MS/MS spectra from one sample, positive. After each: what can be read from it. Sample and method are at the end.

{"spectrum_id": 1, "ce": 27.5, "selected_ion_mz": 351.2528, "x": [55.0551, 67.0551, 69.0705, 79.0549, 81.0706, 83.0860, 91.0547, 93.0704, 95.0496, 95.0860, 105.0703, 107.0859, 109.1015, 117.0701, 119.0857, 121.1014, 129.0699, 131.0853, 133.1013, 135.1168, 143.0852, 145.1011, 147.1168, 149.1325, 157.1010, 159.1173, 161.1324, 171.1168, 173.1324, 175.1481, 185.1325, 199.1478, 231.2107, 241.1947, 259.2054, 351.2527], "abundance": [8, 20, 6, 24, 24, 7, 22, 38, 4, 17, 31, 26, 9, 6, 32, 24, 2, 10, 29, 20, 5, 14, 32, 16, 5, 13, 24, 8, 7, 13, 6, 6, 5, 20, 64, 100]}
Likely formula C21H34O4 ([M+H]+, ion C21H35O4+).
Annotated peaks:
  351.2527 = precursor
  259.2054 = C18H27O+ (loss of C3H8O3)
  241.1947 = C18H25+
  231.2107 = C17H27+
  185.1325 = C14H17+
  175.1481 = C13H19+
  173.1324 = C13H17+
  171.1168 = C13H15+
  161.1324 = C12H17+
  159.1173 = C12H15+
  157.1010 = C12H13+
  149.1325 = C11H17+
  147.1168 = C11H15+
  145.1011 = C11H13+
  143.0852 = C11H11+
  135.1168 = C10H15+
  133.1013 = C10H13+
  131.0853 = C10H11+
  121.1014 = C9H13+
  119.0857 = C9H11+
  117.0701 = C9H9+
  109.1015 = C8H13+
  107.0859 = C8H11+
  105.0703 = C8H9+
  95.0860 = C7H11+
  95.0496 = C6H7O+
  93.0704 = C7H9+
  91.0547 = C7H7+
  83.0860 = C6H11+
  81.0706 = C6H9+
  79.0549 = C6H7+
  69.0705 = C5H9+
  67.0551 = C5H7+
  55.0551 = C4H7+

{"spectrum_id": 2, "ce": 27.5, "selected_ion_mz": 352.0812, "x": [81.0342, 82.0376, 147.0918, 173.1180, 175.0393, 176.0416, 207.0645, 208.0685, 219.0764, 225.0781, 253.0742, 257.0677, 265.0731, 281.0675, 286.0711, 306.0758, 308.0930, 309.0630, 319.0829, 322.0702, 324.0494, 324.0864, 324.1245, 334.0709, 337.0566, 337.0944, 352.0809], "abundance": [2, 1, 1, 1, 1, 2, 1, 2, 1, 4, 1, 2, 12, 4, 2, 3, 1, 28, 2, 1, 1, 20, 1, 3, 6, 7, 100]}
Likely formula C19H13NO6 ([M+H]+, ion C19H14NO6+).
Annotated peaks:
  352.0809 = precursor
  334.0709 = C19H12NO5+ (loss of H2O)
  324.0864 = C18H14NO5+ (loss of CO)
  309.0630 = C17H11NO5+•
  306.0758 = C18H12NO4+ (loss of CH2O2)
  286.0711 = C15H12NO5+ (loss of C4H2O)
  281.0675 = C16H11NO4+•
  265.0731 = C16H11NO3+•
  225.0781 = C14H11NO2+•
  81.0342 = C5H5O+

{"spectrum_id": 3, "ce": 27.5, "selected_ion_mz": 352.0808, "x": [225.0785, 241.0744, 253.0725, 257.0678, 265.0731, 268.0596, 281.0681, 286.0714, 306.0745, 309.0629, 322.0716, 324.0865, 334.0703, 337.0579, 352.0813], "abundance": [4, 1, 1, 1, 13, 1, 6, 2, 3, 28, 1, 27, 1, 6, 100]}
Likely formula C19H13NO6 ([M+H]+, ion C19H14NO6+).
Annotated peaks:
  352.0813 = precursor
  337.0579 = C18H11NO6+•
  334.0703 = C19H12NO5+ (loss of H2O)
  324.0865 = C18H14NO5+ (loss of CO)
  309.0629 = C17H11NO5+•
  286.0714 = C15H12NO5+ (loss of C4H2O)
  281.0681 = C16H11NO4+•
  265.0731 = C16H11NO3+•
  225.0785 = C14H11NO2+•

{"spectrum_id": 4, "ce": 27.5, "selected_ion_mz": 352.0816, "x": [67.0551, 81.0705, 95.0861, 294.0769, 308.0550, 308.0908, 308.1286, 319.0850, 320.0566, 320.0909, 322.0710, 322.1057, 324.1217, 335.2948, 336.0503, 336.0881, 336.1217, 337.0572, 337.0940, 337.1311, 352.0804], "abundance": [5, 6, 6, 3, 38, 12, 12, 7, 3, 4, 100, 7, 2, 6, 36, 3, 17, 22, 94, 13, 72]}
Tentative composition C19H14NO6+.
Annotated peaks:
  352.0804 = precursor
  337.0572 = C18H11NO6+•
  336.0503 = C18H10NO6+ (loss of CH4)
  322.0710 = C18H12NO5+ (loss of CH2O)
  308.0908 = C18H14NO4+ (loss of CO2)
  308.0550 = C17H10NO5+ (loss of C2H4O)
  67.0551 = C5H7+

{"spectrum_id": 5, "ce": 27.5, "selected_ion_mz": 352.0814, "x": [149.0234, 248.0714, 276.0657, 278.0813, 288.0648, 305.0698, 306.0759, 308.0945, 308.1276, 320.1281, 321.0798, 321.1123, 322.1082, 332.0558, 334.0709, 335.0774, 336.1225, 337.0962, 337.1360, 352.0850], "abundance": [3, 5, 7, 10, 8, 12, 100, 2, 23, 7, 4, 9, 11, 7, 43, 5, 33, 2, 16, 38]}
Tentative composition C19H14NO6+.
Annotated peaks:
  352.0850 = precursor
  334.0709 = C19H12NO5+ (loss of H2O)
  306.0759 = C18H12NO4+ (loss of CH2O2)
  305.0698 = C18H11NO4+•
  288.0648 = C18H10NO3+ (loss of CH2O2 + H2O)
  278.0813 = C17H12NO3+ (loss of C2H2O3)
  276.0657 = C17H10NO3+ (loss of C2H4O3)
  248.0714 = C16H10NO2+

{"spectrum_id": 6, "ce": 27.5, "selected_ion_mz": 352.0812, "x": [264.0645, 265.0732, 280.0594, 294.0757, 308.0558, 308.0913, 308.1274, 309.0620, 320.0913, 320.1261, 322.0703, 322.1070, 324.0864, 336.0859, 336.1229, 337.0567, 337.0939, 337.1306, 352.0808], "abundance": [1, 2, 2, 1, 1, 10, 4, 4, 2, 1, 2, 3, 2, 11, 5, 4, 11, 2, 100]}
Losses from the precursor: CO to 324.0864, CH2O to 322.0703, CO2 to 308.0913.

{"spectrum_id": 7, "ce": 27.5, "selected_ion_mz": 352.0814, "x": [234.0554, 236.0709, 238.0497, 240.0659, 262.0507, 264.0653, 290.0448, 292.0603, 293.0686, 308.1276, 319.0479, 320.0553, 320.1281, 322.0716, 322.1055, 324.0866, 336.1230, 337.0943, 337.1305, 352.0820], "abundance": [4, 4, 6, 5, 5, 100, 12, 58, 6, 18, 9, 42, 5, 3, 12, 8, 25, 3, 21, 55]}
Likely formula C19H13NO6 ([M+H]+, ion C19H14NO6+).
Annotated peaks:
  352.0820 = precursor
  324.0866 = C18H14NO5+ (loss of CO)
  320.0553 = C18H10NO5+ (loss of CH4O)
  292.0603 = C17H10NO4+ (loss of C2H4O2)
  264.0653 = C16H10NO3+ (loss of C3H4O3)
  240.0659 = C14H10NO3+
  238.0497 = C14H8NO3+
  236.0709 = C15H10NO2+

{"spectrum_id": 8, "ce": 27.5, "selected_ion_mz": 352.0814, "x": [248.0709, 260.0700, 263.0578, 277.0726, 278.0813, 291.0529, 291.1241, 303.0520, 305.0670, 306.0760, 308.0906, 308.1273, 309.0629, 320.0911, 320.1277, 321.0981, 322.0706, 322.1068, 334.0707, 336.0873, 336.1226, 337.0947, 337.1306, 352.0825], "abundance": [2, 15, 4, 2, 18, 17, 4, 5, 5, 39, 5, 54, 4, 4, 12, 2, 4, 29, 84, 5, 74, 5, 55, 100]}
Tentative composition C19H14NO6+.

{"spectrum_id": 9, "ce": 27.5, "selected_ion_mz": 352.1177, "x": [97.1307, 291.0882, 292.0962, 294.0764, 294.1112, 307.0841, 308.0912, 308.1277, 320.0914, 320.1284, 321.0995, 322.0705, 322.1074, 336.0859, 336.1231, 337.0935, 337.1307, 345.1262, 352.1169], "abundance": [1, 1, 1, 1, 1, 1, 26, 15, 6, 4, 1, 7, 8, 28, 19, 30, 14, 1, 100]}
Likely formula C20H17NO5 ([M+H]+, ion C20H18NO5+).
Annotated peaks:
  352.1169 = precursor
  337.0935 = C19H15NO5+•
  336.0859 = C19H14NO5+ (loss of CH4)
  322.1074 = C19H16NO4+ (loss of CH2O)
  322.0705 = C18H12NO5+ (loss of C2H6)
  320.0914 = C19H14NO4+ (loss of CH4O)
  308.1277 = C19H18NO3+ (loss of CO2)
  308.0912 = C18H14NO4+ (loss of C2H4O)

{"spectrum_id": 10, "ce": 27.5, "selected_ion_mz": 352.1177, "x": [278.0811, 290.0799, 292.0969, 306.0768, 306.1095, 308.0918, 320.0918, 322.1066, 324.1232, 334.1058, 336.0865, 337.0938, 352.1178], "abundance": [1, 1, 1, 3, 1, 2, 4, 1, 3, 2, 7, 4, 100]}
Likely formula C20H17NO5 ([M+H]+, ion C20H18NO5+).
Annotated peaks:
  352.1178 = precursor
  337.0938 = C19H15NO5+•
  336.0865 = C19H14NO5+ (loss of CH4)
  324.1232 = C19H18NO4+ (loss of CO)
  322.1066 = C19H16NO4+ (loss of CH2O)
  320.0918 = C19H14NO4+ (loss of CH4O)
  308.0918 = C18H14NO4+ (loss of C2H4O)
  306.0768 = C18H12NO4+ (loss of C2H6O)
  292.0969 = C18H14NO3+ (loss of C2H4O2)
  278.0811 = C17H12NO3+ (loss of C3H6O2)

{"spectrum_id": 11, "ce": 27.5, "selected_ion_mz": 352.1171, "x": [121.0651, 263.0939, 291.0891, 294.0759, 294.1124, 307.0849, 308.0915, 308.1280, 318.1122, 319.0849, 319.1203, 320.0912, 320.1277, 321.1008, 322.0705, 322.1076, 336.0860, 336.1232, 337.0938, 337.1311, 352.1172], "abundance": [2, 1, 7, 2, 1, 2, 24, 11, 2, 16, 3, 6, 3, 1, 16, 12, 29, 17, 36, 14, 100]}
Likely formula C20H17NO5 ([M+H]+, ion C20H18NO5+).
Annotated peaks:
  352.1172 = precursor
  337.0938 = C19H15NO5+•
  336.0860 = C19H14NO5+ (loss of CH4)
  322.1076 = C19H16NO4+ (loss of CH2O)
  322.0705 = C18H12NO5+ (loss of C2H6)
  319.0849 = C19H13NO4+•
  308.1280 = C19H18NO3+ (loss of CO2)
  308.0915 = C18H14NO4+ (loss of C2H4O)
  294.0759 = C17H12NO4+ (loss of C3H6O)
  291.0891 = C18H13NO3+•
  121.0651 = C8H9O+

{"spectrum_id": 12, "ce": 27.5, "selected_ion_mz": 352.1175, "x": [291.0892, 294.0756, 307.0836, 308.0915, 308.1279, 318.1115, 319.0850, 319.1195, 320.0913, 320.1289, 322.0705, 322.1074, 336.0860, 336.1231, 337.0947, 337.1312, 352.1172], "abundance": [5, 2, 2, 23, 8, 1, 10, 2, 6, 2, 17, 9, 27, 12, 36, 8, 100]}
Likely formula C20H17NO5 ([M+H]+, ion C20H18NO5+).
Annotated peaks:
  352.1172 = precursor
  337.0947 = C19H15NO5+•
  336.0860 = C19H14NO5+ (loss of CH4)
  322.1074 = C19H16NO4+ (loss of CH2O)
  322.0705 = C18H12NO5+ (loss of C2H6)
  320.0913 = C19H14NO4+ (loss of CH4O)
  319.0850 = C19H13NO4+•
  308.1279 = C19H18NO3+ (loss of CO2)
  308.0915 = C18H14NO4+ (loss of C2H4O)
  294.0756 = C17H12NO4+ (loss of C3H6O)
  291.0892 = C18H13NO3+•

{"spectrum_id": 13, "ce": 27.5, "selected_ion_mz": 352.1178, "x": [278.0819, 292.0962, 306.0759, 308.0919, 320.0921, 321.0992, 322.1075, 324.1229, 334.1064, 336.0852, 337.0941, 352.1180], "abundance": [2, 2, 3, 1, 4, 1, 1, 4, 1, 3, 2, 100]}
Likely formula C20H17NO5 ([M+H]+, ion C20H18NO5+).
Annotated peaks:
  352.1180 = precursor
  337.0941 = C19H15NO5+•
  334.1064 = C20H16NO4+ (loss of H2O)
  324.1229 = C19H18NO4+ (loss of CO)
  322.1075 = C19H16NO4+ (loss of CH2O)
  321.0992 = C19H15NO4+•
  320.0921 = C19H14NO4+ (loss of CH4O)
  308.0919 = C18H14NO4+ (loss of C2H4O)
  306.0759 = C18H12NO4+ (loss of C2H6O)
  292.0962 = C18H14NO3+ (loss of C2H4O2)
  278.0819 = C17H12NO3+ (loss of C3H6O2)

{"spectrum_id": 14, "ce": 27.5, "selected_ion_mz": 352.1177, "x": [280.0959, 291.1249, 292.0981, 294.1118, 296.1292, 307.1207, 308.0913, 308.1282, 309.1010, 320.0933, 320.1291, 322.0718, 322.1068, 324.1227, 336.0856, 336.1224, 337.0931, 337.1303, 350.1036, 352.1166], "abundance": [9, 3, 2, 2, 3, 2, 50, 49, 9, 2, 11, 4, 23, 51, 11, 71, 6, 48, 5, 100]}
Likely formula C20H17NO5 ([M+H]+, ion C20H18NO5+).
Annotated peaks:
  352.1166 = precursor
  336.0856 = C19H14NO5+ (loss of CH4)
  324.1227 = C19H18NO4+ (loss of CO)
  322.1068 = C19H16NO4+ (loss of CH2O)
  322.0718 = C18H12NO5+ (loss of C2H6)
  309.1010 = C18H15NO4+•
  308.1282 = C19H18NO3+ (loss of CO2)
  308.0913 = C18H14NO4+ (loss of C2H4O)
  296.1292 = C18H18NO3+ (loss of C2O2)
  280.0959 = C17H14NO3+ (loss of C3H4O2)

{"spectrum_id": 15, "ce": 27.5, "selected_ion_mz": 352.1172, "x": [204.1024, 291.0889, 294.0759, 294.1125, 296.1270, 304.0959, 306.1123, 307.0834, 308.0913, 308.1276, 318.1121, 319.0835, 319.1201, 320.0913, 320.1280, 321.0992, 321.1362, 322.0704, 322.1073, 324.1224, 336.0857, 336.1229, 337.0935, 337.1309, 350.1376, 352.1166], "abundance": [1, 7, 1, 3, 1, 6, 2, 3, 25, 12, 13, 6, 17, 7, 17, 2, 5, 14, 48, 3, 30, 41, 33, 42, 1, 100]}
Likely formula C20H17NO5 ([M+H]+, ion C20H18NO5+).
Annotated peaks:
  352.1166 = precursor
  337.0935 = C19H15NO5+•
  336.0857 = C19H14NO5+ (loss of CH4)
  324.1224 = C19H18NO4+ (loss of CO)
  322.1073 = C19H16NO4+ (loss of CH2O)
  322.0704 = C18H12NO5+ (loss of C2H6)
  320.0913 = C19H14NO4+ (loss of CH4O)
  319.0835 = C19H13NO4+•
  308.1276 = C19H18NO3+ (loss of CO2)
  308.0913 = C18H14NO4+ (loss of C2H4O)
  304.0959 = C19H14NO3+ (loss of CH4O2)
  294.1125 = C18H16NO3+ (loss of C2H2O2)
  291.0889 = C18H13NO3+•

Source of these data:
Study organism: Coptis chinensis
Acquired on: Q Exactive
Project: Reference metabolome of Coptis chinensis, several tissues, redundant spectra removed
